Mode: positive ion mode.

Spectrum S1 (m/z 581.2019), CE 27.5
strong (>30%): 151.0392 [C8H7O3+] 153.0547 [C8H9O3+] 323.0913 [C19H15O5+] 355.1177 [C20H19O6+] 385.1284 [C21H21O7+ (loss of C10H12O4)]
medium (5-30%): 55.0188 [C3H3O+] 65.0394 [C5H5+] 93.0341 [C6H5O+] 107.0495 [C7H7O+] 110.0366 [C6H6O2+•] 111.0445 [C6H7O2+] 121.0287 [C7H5O2+] 125.0598 [C7H9O2+] 167.0704 [C9H11O3+] 178.0627 235.0754 [C16H11O2+] 245.0815 [C14H13O4+] 249.0908 [C17H13O2+] 252.0778 [C16H12O3+•] 264.0783 265.0863 [C17H13O3+] 267.1019 [C17H15O3+] 277.0860 [C18H13O3+] 280.0726 292.0733 293.0801 295.0965 [C18H15O4+] 367.1184 [C21H19O6+]
Which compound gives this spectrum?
Ion formula probably C31H33O11+.

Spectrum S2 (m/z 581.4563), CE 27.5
strong (>30%): 258.2791 581.4583 [C38H61O4+ (precursor)]
medium (5-30%): 67.0551 [C5H7+] 69.0706 [C5H9+] 79.0550 [C6H7+] 81.0707 [C6H9+] 91.0548 [C7H7+] 93.0704 [C7H9+] 95.0861 [C7H11+] 105.0703 [C8H9+] 107.0859 [C8H11+] 109.1015 [C8H13+] 117.0703 [C9H9+] 119.0859 [C9H11+] 121.1015 [C9H13+] 131.0856 [C10H11+] 133.1014 [C10H13+] 135.1170 [C10H15+] 143.0857 [C11H11+] 145.1013 [C11H13+] 147.1176 [C11H15+] 157.1009 [C12H13+] 159.1167 [C12H15+] 171.1167 [C13H15+] 173.1323 [C13H17+] 185.1324 [C14H17+] 197.1324 [C15H17+] 549.4313 [C37H57O3+ (loss of CH4O)]
Which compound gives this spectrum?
Ion formula C38H61O4+; adduct and structure open.

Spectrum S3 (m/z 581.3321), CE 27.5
strong (>30%): 133.1013 [C10H13+] 137.0962 [C9H13O+] 191.1431 [C13H19O+]
medium (5-30%): 69.0342 [C4H5O+] 81.0706 [C6H9+] 105.0705 [C8H9+] 107.0859 [C8H11+] 109.1017 [C8H13+] 121.1017 [C9H13+] 127.0391 [C6H7O3+] 135.0806 [C9H11O+] 147.1170 [C11H15+] 149.1327 [C11H17+] 173.1328 [C13H17+] 209.1534 [C13H21O2+]
weak (<5%): 55.0552 67.0550 69.0707 83.0499 93.0706 107.0496 119.0855 123.1170 145.1010 165.1270 229.1434 337.1660 355.1742
Annotation?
C31H49O10+; most likely C31H48O10 as [M+H]+. No structure assigned.

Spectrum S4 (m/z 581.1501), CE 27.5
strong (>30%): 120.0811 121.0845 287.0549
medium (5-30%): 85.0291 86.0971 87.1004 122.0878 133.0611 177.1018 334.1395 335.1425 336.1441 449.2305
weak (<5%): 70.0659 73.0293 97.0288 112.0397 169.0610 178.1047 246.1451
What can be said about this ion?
Small ions: 120.0811 C8H10N+, 86.0971 C5H12N+, 85.0291 C4H5O2+. Possible markers: 120.0811 (phenylalanine immonium), 86.0971 (leucine or isoleucine immonium).

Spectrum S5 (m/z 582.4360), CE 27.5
strong (>30%): 67.0552 [C5H7+] 81.0707 [C6H9+] 95.0860 [C7H11+] 121.1016 [C9H13+] 147.1170 [C11H15+] 267.1595 [C15H23O4+] 285.1692 [C15H25O5+] 337.2735 [C21H37O3+] 547.4000 [C33H55O6+ (loss of H2O + NH3)]
medium (5-30%): 55.0552 [C4H7+] 57.0343 [C3H5O+] 69.0707 [C5H9+] 79.0549 [C6H7+] 83.0863 [C6H11+] 91.0548 [C7H7+] 93.0703 [C7H9+] 97.1017 [C7H13+] 105.0704 [C8H9+] 107.0864 [C8H11+] 109.1016 [C8H13+] 119.0858 [C9H11+] 123.1171 [C9H15+] 133.1013 [C10H13+] 145.1015 [C11H13+] 165.1273 [C11H17O+]
weak (<5%): 123.0808 [C8H11O+] 135.1172 [C10H15+] 157.1022 [C12H13+]
What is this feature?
Ion formula probably C33H60NO7+.

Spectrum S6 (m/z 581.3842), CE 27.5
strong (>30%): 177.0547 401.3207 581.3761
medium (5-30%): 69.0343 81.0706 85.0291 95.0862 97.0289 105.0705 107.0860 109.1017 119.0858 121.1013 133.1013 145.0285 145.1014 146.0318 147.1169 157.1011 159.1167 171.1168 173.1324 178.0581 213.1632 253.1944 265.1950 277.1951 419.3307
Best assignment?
Losses from the precursor: C6H12O6 to 401.3207. Tentative formulas, best first: C36H53O6+ (85% of fragment height). Assuming C36H53O6+: fragments: 419.3307 C30H43O+, 401.3207 C30H41+, 277.1951 C21H25+, 265.1950 C20H25+, 213.1632 C16H21+, 177.0547 C10H9O3+, 173.1324 C13H17+, 171.1168 C13H15+, 159.1167 C12H15+, 157.1011 C12H13+, 147.1169 C11H15+, 145.1014 C11H13+, 145.0285 C9H5O2+, 133.1013 C10H13+, 121.1013 C9H13+, 119.0858 C9H11+, 109.1017 C8H13+, 107.0860 C8H11+, 105.0705 C8H9+, 97.0289 C5H5O2+, 95.0862 C7H11+, 85.0291 C4H5O2+, 81.0706 C6H9+, 69.0343 C4H5O+.

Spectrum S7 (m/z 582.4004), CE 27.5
strong (>30%): 81.0706 [C6H9+] 93.0703 [C7H9+] 95.0861 [C7H11+] 105.0703 [C8H9+] 107.0860 [C8H11+] 109.1016 [C8H13+] 119.0859 [C9H11+] 121.1014 [C9H13+] 133.1014 [C10H13+] 145.1011 [C11H13+] 147.1172 [C11H15+] 159.1169 [C12H15+] 171.1165 [C13H15+] 173.1324 [C13H17+] 187.1481 [C14H19+] 417.3133 477.3375 495.3468
medium (5-30%): 67.0550 [C5H7+] 69.0707 [C5H9+] 131.0856 [C10H11+] 143.0856 [C11H11+] 157.1014 [C12H13+] 161.1328 [C12H17+] 213.1640 [C16H21+] 225.1636 [C17H21+] 237.1639 [C18H21+] 435.3245
Annotation?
C32H56NO8+; most likely C32H52O8 as [M+NH4]+. No structure assigned.

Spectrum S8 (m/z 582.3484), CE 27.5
strong (>30%): 81.0342 [C5H5O+] 193.1224 [C12H17O2+] 285.1696 [C15H25O5+] 293.2111 [C18H29O3+] 367.2476 385.2584 [C21H37O6+ (loss of C6H15NO6)]
medium (5-30%): 67.0551 [C5H7+] 81.0707 [C6H9+] 83.0863 [C6H11+] 91.0549 [C7H7+] 93.0705 [C7H9+] 95.0498 [C6H7O+] 97.1017 [C7H13+] 99.0809 [C6H11O+] 105.0704 [C8H9+] 107.0860 [C8H11+] 111.0809 [C7H11O+] 119.0858 [C9H11+] 125.0963 [C8H13O+] 147.1170 [C11H15+] 149.0965 [C10H13O+] 157.1013 [C12H13+] 163.1116 [C11H15O+] 165.1273 [C11H17O+] 175.1120 [C12H15O+] 211.1329 [C12H19O3+] 267.1590 [C15H23O4+] 275.2006 [C18H27O2+]
Which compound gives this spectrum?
Ion formula probably C27H52NO12+.

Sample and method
Source given for the study: Astragalus membranaceus
Instrument: Q Exactive
Study: Reference metabolome of Astragalus membranaceus, several tissues, redundant spectra removed
